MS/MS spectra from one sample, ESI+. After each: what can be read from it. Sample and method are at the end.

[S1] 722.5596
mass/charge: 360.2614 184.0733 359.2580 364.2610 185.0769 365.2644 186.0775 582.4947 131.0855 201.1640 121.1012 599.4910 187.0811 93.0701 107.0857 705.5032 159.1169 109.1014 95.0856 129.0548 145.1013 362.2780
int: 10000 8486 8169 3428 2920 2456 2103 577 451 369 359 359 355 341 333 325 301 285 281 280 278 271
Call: Tentative composition C39H79NO8P+. Likely class: Glycerophospholipids. The selected precursor is its M+2 isotope peak. Estimated probability 0.87. The spectrum may be mixed. Eluted at 7.1 min. Energy setting: 23.

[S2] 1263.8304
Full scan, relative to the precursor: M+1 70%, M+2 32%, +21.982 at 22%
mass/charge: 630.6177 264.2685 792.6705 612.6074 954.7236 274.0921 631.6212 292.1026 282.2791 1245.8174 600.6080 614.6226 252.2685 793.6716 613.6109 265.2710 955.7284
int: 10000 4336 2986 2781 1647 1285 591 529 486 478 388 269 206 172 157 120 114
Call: Composition C65H119N2O21+; not identified further. Much of the strong signal is not assigned to this ion. Eluted at 7.1 min. Energy setting: 23.

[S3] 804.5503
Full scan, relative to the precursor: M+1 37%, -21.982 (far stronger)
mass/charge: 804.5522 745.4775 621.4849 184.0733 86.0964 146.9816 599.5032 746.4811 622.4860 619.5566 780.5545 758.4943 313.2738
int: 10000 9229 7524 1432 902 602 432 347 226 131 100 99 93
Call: C44H80NNaO8P+; most likely C44H80NO8P as [M+Na]+. No structure assigned. Likely class: Glycerophospholipids. Estimated probability 0.73. Eluted at 7.1 min. Energy setting: 23.
Peak assignments: 804.5522 C44H80NNaO8P+ precursor | 745.4775 C41H71NaO8P+ loss of C3H9N | 599.5032 C39H67O4+ | 146.9816 C2H5NaO4P+ | 86.0964 C5H12N+

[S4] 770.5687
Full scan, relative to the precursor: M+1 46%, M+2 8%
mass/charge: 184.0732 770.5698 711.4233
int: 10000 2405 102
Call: Tentative composition C43H81NO8P+. Eluted at 7.2 min. Energy setting: 23.
Peak assignments: 770.5698 C43H81NO8P+ precursor | 184.0732 C5H15NO4P+

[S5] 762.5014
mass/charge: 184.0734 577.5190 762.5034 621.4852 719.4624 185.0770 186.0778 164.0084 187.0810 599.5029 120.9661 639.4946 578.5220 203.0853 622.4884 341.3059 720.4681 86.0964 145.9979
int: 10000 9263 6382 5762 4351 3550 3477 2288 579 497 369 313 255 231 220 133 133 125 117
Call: Tentative composition C41H74NNaO8P+. Likely class: Glycerophospholipids. Estimated probability 0.74. The spectrum may be mixed. Eluted at 7.2 min. Energy setting: 23.
Peak assignments: 762.5034 C41H74NNaO8P+ precursor | 719.4624 C39H69NaO8P+ loss of C2H5N | 599.5029 C39H67O4+ | 577.5190 C37H69O4+ | 164.0084 C2H8NNaO4P+

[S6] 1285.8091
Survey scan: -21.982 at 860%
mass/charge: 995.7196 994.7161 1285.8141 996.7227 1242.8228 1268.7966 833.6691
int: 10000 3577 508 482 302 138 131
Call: C65H118N2NaO21+; most likely C65H118N2O21 as [M+Na]+. No structure assigned. Likely class: Sphingolipids. Estimated probability 0.86. Eluted at 7.2 min. Energy setting: 23.
Ranked candidates for C65H118N2O21 [M+Na]+: GM3 d18:1/24:1, CCCCCCCCC=CCCCCCCCCCCCCCC(=O)NC(COC1OC(CO)C(OC2OC(CO)C(O)C(OC3(C(=O)O)CC(O)C(NC(C)=O)C(C(O)C(O)CO)O3)C2O)C(O)C1O)C(O)C=CCCCCCCCCCCCCC: 0.14 | CCCCCC=CC=CCCCCCCCCC(=O)NC(COC1OC(CO)C(OC2OC(CO)C(O)C(OC3(C(=O)O)CC(O)C(NC(C)=O)C(C(O)C(O)CO)O3)C2O)C(O)C1O)C(O)CCCCCCCCCCCCCCCCCCCCC: 0.05 | CCCCCC=CC=CCCCCCCCCCCCCC(=O)NC(COC1OC(CO)C(OC2OC(CO)C(O)C(OC3(C(=O)O)CC(O)C(NC(C)=O)C(C(O)C(O)CO)O3)C2O)C(O)C1O)C(O)CCCCCCCCCCCCCCCCC: 0.04 | none of these: 0.77
Peak assignments: 1285.8141 C65H118N2NaO21+ precursor | 995.7196 C51H104NaO16+

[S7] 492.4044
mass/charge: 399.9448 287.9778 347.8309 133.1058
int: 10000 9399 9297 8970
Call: Tentative composition C30H54NO4+. A better scan would help confirm this. Much of the strong signal is not assigned to this ion. Eluted at 7.2 min. Energy setting: 23.

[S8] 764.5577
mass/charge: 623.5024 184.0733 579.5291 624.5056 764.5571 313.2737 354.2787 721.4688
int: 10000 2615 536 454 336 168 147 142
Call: Likely the lipid PC O-36:6 (C44H78NO7P, [M+H]+). A better scan would help confirm this. Estimated probability 0.76. The spectrum may be mixed. Eluted at 7.2 min. Energy setting: 23.
Peak assignments: 764.5571 C44H79NO7P+ precursor | 184.0733 C5H15NO4P+

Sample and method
Sample origin: Homo sapiens
MS platform: Thermo Orbitrap Exploris 240
Preparation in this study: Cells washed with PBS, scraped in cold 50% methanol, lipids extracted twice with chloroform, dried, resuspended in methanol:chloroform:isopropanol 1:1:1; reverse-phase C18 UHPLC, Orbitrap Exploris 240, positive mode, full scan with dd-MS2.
Material: cultured fibroblast cells
Time: 48 hours post infection
Treatment: mock infection
Strain: HFF-hTERT fibroblasts
This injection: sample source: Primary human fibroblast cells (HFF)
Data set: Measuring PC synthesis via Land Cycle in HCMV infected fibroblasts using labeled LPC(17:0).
